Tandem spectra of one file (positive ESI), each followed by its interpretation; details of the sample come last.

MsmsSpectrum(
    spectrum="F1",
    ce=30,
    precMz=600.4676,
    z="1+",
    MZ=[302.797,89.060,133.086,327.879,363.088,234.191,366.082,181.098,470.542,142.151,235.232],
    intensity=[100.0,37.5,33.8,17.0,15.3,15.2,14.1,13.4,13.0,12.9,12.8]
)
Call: The ion is C30H66NO10+. Some main peaks are unassigned, so the spectrum may be mixed. RT = 1422 s

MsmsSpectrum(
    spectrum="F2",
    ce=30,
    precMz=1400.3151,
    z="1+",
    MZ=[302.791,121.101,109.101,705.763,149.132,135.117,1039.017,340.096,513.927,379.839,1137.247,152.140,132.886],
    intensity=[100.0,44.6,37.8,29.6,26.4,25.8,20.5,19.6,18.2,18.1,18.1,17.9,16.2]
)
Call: Unknown. RT = 1422 s

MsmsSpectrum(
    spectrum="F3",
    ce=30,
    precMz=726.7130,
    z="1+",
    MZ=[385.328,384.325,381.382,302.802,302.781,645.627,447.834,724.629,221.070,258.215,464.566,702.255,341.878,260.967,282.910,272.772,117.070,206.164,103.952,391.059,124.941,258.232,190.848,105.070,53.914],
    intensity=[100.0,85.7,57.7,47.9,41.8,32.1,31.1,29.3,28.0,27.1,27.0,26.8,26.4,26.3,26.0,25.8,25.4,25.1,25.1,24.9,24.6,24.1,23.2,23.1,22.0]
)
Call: Unassigned. RT = 1423 s

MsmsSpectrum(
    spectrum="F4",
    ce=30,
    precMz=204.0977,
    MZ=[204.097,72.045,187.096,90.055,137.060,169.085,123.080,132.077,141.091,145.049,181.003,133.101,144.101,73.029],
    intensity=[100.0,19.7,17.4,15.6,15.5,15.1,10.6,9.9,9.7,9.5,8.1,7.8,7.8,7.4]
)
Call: Best ion formula, uncertain: C7H14N3O4+. This spectrum alone may not be enough to confirm it. (p = 0.68) The spectrum may be mixed. RT = 1423 s.
Fragment ions: 72.045 C3H6NO+ | 73.029 C3H5O2+ | 90.055 C3H8NO2+ | 123.080 C6H9N3+• | 132.077 C4H10N3O2+ (loss of C3H4O2) | 137.060 C6H7N3O+• | 169.085 C7H11N3O2+• | 204.097 C7H14N3O4+ (precursor)

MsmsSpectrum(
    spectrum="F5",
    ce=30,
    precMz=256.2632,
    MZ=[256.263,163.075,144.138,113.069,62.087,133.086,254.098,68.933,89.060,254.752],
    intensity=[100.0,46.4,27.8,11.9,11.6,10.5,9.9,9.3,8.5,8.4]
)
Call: Best ion formula, uncertain: C16H34NO+. This spectrum alone may not be enough to confirm it. RT = 1425 s

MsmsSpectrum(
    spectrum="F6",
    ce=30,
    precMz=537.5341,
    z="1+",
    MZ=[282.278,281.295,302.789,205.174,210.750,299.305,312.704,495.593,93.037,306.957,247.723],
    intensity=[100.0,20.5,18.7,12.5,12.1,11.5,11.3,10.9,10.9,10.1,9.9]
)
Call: Best ion formula, uncertain: C34H69N2O2+. The spectrum may be mixed. RT = 1425 s

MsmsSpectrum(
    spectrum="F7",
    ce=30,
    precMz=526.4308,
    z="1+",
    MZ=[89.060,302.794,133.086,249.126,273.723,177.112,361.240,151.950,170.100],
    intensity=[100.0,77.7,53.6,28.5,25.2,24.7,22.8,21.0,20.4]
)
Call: Best ion formula, uncertain: C27H60NO8+. This spectrum alone may not be enough to confirm it. RT = 1426 s

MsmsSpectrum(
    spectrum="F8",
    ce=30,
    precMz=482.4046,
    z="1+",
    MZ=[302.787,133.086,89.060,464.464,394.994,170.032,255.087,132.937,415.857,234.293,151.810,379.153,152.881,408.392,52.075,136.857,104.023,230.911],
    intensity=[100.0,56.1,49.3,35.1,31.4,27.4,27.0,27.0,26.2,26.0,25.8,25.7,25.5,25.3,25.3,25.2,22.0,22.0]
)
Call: No confident match or formula. RT = 1427 s

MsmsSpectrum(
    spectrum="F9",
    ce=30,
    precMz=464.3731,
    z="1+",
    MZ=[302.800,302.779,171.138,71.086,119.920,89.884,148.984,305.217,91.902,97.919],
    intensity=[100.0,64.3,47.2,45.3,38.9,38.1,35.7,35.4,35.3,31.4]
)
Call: Best ion formula, uncertain: C28H50NO4+. Some main peaks are unassigned, so the spectrum may be mixed. RT = 1427 s

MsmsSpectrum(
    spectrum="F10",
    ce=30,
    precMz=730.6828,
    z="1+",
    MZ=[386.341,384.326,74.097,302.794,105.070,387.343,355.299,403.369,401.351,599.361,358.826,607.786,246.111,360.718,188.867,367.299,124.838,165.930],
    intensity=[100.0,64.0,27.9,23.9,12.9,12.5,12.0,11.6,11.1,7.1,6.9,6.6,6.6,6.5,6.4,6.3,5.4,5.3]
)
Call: No annotation. RT = 1427 s

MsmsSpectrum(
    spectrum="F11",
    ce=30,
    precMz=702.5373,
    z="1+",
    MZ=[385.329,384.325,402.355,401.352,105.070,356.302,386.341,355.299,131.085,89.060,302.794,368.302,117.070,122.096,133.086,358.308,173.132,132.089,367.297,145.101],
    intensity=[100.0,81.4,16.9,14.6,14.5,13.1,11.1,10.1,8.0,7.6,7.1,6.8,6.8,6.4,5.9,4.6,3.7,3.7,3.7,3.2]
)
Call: No confident match or formula. The spectrum may be mixed. RT = 1428 s

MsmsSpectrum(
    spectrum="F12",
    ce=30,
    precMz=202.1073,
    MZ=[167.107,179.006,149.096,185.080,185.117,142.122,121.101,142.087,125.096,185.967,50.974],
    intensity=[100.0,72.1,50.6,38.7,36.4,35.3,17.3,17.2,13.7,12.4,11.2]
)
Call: Best ion formula, uncertain: C9H16NO4+. This spectrum alone may not be enough to confirm it. Some main peaks are unassigned, so the spectrum may be mixed. The spectrum may be mixed. RT = 1428 s

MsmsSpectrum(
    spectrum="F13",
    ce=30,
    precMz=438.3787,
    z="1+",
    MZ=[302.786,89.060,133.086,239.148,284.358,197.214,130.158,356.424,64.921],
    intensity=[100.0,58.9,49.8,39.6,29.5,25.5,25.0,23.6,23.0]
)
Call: Best ion formula, uncertain: C23H52NO6+. This spectrum alone may not be enough to confirm it. RT = 1429 s

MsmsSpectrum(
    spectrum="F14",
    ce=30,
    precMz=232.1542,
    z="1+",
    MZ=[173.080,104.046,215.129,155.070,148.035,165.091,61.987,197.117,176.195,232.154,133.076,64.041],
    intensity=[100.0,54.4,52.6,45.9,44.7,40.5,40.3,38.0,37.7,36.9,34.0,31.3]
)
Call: Best ion formula, uncertain: C11H22NO4+. This spectrum alone may not be enough to confirm it. (p = 0.78) The spectrum may be mixed. RT = 1430 s.
Fragment ions: 165.091 C10H13O2+ (loss of CH9NO2) | 173.080 C8H13O4+ (loss of C3H9N) | 197.117 C11H17O3+ (loss of H2O + NH3) | 215.129 C11H19O4+ (loss of NH3) | 232.154 C11H22NO4+ (precursor)

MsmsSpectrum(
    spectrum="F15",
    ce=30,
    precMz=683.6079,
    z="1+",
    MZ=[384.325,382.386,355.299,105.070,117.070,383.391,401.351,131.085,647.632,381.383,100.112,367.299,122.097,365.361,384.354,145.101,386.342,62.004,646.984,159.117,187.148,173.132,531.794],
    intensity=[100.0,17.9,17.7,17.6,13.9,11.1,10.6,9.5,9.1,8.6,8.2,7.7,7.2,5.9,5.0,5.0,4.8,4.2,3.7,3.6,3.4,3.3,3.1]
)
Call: No confident match or formula. RT = 1431 s

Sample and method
Mass spectrometer: Thermo Q Exactive HF-X Orbitrap
This injection: method: data-dependent MS2, positive mode; run type: pooled QC; material: Hep3B Cells; chromatography: Reversed phase; Thermo Accucore C30 (150 x 2.1mm,2.6um)
Study: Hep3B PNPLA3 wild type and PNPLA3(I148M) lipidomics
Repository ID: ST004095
